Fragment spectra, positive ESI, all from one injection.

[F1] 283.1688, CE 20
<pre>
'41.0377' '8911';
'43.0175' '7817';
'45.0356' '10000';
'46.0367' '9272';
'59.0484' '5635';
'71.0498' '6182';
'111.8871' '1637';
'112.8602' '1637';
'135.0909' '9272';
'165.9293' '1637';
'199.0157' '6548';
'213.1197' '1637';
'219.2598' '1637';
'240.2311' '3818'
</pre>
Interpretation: By mass alone: 59.0484 C3H7O+, 43.0175 C2H3O+, 41.0377 C3H5+. Formula: undetermined. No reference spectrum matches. The spectrum may be mixed. tR 27.1 min.

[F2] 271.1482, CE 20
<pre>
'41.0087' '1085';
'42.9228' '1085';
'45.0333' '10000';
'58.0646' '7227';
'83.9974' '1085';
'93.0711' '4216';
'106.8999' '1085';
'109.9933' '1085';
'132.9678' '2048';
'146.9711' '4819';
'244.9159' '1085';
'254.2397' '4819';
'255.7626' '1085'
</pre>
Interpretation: By mass alone: 93.0711 C7H9+, 58.0646 C3H8N+, 45.0333 C2H5O+. Formula: undetermined. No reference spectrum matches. tR 27.1 min.

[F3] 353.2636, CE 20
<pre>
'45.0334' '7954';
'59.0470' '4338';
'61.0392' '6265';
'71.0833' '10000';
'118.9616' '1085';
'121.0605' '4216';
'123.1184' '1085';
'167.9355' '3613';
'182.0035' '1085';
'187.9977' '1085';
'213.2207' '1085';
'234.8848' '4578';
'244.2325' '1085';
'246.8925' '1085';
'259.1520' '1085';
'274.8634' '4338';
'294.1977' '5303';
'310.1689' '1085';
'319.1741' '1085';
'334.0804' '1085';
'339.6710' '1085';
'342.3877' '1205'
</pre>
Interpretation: By mass alone: 71.0833 C5H11+, 59.0470 C3H7O+, 45.0334 C2H5O+. Formula: undetermined. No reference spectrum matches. tR 27.1 min.

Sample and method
Sample origin: Homo sapiens
MS platform: Bruker TIMS tof MS
Study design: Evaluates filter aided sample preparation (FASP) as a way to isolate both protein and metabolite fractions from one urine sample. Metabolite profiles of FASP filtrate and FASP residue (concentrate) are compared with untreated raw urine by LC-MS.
Material: urine
Extract: FASP filtrate
Sample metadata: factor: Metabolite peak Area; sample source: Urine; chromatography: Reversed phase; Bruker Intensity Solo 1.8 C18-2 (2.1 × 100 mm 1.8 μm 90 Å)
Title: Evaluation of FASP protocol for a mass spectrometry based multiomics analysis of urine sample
